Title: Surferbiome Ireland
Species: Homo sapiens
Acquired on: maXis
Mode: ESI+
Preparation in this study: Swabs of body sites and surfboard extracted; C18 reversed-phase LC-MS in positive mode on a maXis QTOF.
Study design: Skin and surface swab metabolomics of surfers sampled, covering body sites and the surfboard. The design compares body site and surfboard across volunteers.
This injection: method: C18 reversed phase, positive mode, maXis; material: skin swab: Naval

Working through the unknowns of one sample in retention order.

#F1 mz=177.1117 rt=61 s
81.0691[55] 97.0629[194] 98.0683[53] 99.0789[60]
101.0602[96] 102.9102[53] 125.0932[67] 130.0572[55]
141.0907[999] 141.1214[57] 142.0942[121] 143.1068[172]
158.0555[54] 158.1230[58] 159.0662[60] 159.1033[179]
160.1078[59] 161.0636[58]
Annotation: C8H17O4+; most likely C8H16O4 as [M+H]+. No structure assigned. A better scan would help confirm this. Estimated probability 0.84.
Peak formulas, by exact mass: 81.0691 C6H9+ (C2H8O4 lost) | 101.0602 C5H9O2+ (C3H8O2 lost) | 141.0907 C8H13O2+ (2 H2O lost)

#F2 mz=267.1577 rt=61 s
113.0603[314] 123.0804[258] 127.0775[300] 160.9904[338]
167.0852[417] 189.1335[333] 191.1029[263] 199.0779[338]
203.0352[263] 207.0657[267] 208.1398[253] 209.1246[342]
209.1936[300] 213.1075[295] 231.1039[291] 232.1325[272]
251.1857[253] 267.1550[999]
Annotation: By mass alone: 113.0603 C6H9O2+.

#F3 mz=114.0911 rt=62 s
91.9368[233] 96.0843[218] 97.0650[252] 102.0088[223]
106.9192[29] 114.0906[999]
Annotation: Composition C6H12NO+; not identified further.

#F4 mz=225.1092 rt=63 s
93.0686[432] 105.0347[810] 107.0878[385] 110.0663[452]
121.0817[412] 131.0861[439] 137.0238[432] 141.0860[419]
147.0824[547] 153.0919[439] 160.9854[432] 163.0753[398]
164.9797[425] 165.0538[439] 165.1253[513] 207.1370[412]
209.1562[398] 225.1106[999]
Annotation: Tentative composition C10H18NaO4+. A better scan would help confirm this. Much of the strong signal is not assigned to this ion.

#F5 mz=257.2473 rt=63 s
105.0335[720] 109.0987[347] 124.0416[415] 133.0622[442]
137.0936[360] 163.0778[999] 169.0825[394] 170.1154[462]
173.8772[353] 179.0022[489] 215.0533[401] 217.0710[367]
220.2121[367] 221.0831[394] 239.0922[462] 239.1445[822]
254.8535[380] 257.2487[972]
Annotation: Tentative composition C16H33O2+. A better scan would help confirm this. Much of the strong signal is not assigned to this ion.

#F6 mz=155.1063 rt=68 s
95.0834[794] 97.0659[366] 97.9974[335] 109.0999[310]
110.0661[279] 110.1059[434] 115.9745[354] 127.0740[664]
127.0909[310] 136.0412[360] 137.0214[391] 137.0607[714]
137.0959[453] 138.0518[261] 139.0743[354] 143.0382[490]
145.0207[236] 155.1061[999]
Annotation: Tentative composition C9H15O2+.

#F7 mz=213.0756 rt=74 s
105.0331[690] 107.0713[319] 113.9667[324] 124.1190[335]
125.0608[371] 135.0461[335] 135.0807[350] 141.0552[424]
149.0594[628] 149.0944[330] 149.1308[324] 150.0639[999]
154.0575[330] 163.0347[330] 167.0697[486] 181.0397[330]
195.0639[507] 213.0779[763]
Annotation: Losses from the precursor: H2O to 195.0639, CH2O2 to 167.0697, CH2O2 + H2O to 149.0594. By mass alone: 141.0552 C7H9O3+, 135.0807 C9H11O+, 107.0713 C4H11O3+.

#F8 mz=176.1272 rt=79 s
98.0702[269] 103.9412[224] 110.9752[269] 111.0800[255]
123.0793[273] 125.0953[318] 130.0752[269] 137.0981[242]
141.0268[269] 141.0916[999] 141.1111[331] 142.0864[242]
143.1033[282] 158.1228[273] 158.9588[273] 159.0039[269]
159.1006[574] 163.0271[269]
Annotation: Composition C8H18NO3+; not identified further. A better scan would help confirm this. Much of the strong signal is not assigned to this ion.

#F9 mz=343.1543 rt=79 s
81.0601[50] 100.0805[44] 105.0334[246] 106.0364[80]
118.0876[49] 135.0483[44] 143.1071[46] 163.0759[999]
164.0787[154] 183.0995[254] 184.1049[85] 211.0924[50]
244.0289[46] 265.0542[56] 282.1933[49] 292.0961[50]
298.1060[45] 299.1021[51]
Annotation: [M+H]+ of C20H22O5; probably Di(propylene glycol) dibenzoate, CC(COCC(C)OC(=O)c1ccccc1)OC(=O)c1ccccc1 or a near isomer. Estimated probability 0.74.
Structure candidates for C20H22O5 [M+H]+, most likely first: Di(propylene glycol) dibenzoate, CC(COCC(C)OC(=O)c1ccccc1)OC(=O)c1ccccc1, p=43% | 2-(2-benzoyloxypropoxy)propyl benzoate, CC(COC(=O)c1ccccc1)OCC(C)OC(=O)c1ccccc1, p=5% | 3-(3-benzoyloxypropoxy)propyl benzoate, O=C(OCCCOCCCOC(=O)c1ccccc1)c1ccccc1, p=5% | something else, p=47%
Peak formulas, by exact mass: 105.0334 C7H5O+ | 143.1071 C8H15O2+ | 163.0759 C10H11O2+ (C10H12O3 lost)

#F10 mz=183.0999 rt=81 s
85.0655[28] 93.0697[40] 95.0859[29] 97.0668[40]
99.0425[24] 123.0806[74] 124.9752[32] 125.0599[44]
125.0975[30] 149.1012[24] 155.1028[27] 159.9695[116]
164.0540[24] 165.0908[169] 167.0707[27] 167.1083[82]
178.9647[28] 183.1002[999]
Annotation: Tentative composition C6H11N6O+.

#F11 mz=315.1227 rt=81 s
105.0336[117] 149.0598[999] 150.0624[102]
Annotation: [M+H]+ of C18H18O5; a weak lead is Diethylene glycol dibenzoate, O=C(OCCOCCOC(=O)c1ccccc1)c1ccccc1 or something close to it. A better scan would help confirm this. Estimated probability 0.53.
Structure candidates for C18H18O5 [M+H]+, most likely first: Diethylene glycol dibenzoate, O=C(OCCOCCOC(=O)c1ccccc1)c1ccccc1, p=31% | something else, p=69%
Peak formulas, by exact mass: 105.0336 C7H5O+ | 149.0598 C9H9O2+ (C9H10O3 lost)

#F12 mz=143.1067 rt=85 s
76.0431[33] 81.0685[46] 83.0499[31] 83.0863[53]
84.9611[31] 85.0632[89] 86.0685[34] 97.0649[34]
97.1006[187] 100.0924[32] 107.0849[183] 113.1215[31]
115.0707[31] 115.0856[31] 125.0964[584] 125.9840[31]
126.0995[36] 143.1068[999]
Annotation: C8H15O2+; most likely C8H14O2 as [M+H]+. No structure assigned. A better scan would help confirm this. Estimated probability 0.92.
Structure candidates for C8H14O2 [M+H]+, most likely first: gamma-Octanolactone, CCCCC1CCC(=O)O1, p=9% | 3,6-Octanedione, CCC(=O)CCC(=O)CC, p=4% | 6-methylheptane-2,5-dione, CC(=O)CCC(=O)C(C)C, p=3% | 3-methylheptane-2,6-dione, CC(=O)CCC(C)C(C)=O, p=3% | 2,5-Octanedione, CCCC(=O)CCC(C)=O, p=3% | something else, p=78%
Peak formulas, by exact mass: 83.0499 C5H7O+ (C3H8O lost) | 83.0863 C6H11+ (C2H4O2 lost) | 97.0649 C6H9O+ (C2H6O lost) | 97.1006 C7H13+ (CH2O2 lost) | 107.0849 C8H11+ (2 H2O lost) | 125.0964 C8H13O+ (H2O lost) | 143.1068 precursor

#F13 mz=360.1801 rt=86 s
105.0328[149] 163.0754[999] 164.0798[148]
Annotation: Composition C20H26NO5+; not identified further. A better scan would help confirm this. Estimated probability 0.96.
Peak formulas, by exact mass: 105.0328 C7H5O+ | 163.0754 C10H11O2+ (C10H15NO3 lost)

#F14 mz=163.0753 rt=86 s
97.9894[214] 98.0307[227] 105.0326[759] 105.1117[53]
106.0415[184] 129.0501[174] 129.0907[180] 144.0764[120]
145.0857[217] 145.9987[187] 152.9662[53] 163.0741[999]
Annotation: C10H11O2+; most likely C10H10O2 as [M+H]+. No structure assigned.

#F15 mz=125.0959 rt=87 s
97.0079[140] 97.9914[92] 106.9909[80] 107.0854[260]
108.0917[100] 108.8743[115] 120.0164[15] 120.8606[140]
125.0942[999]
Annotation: Losses from the precursor: H2O to 107.0854. By mass alone: 107.0854 C8H11+.

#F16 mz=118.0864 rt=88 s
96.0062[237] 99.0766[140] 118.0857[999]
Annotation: Composition C5H12NO2+; not identified further.

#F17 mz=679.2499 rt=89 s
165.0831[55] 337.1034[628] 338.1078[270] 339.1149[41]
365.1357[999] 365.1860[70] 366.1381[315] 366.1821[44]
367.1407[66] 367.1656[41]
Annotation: Formula candidates: C33H40N2NaO12+ 0.09.

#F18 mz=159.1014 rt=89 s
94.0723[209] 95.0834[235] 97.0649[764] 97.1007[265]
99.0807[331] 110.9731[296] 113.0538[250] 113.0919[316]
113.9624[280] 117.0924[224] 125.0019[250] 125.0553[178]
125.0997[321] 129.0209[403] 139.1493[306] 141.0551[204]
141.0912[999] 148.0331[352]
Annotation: Composition C8H15O3+; not identified further. Much of the strong signal is not assigned to this ion.

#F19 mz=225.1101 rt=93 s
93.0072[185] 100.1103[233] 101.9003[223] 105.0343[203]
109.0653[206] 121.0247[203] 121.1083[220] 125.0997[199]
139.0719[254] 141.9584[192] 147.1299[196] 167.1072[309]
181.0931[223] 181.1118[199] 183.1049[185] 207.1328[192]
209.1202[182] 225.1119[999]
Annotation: Unassigned.

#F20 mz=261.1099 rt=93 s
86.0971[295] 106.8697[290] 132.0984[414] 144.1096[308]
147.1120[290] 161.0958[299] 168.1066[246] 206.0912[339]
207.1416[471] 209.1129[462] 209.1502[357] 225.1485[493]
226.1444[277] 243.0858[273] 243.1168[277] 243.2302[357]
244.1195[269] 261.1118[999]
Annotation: By mass alone: 147.1120 C6H15N2O2+, 86.0971 C5H12N+. Possible markers: 86.0971 (leucine or isoleucine immonium).

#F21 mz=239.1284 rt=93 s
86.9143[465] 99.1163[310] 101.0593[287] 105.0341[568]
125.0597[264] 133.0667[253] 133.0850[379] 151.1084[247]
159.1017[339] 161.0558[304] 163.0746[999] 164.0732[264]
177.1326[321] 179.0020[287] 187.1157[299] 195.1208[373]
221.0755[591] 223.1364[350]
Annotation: C13H19O4+; most likely C13H18O4 as [M+H]+. No structure assigned.

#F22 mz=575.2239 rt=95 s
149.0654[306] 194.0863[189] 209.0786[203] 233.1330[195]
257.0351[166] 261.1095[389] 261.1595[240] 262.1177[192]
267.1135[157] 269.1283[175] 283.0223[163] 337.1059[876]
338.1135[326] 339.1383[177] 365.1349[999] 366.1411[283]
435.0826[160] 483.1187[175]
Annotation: Tentative composition C31H36NaO9+. A better scan would help confirm this. Estimated probability 0.59.
Peak formulas, by exact mass: 209.0786 C9H14NaO4+ | 233.1330 C18H17+ | 261.1095 C13H18NaO4+ | 262.1177 C13H19NaO4+• | 339.1383 C24H19O2+ | 365.1349 C20H22NaO5+

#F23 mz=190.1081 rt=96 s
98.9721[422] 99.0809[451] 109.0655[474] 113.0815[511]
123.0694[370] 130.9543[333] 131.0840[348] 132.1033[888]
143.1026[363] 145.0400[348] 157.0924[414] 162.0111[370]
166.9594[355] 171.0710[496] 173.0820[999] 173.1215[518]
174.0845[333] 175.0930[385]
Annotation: Composition C8H16NO4+; not identified further. Much of the strong signal is not assigned to this ion.

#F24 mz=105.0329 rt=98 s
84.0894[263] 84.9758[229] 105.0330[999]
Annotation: Tentative composition C7H5O+. Possibly formed in the source.

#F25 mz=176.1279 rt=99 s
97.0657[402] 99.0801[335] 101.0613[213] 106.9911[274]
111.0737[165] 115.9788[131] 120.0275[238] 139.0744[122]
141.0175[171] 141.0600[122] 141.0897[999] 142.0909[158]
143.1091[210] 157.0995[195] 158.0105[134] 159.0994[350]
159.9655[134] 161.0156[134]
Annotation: Tentative composition C8H18NO3+.
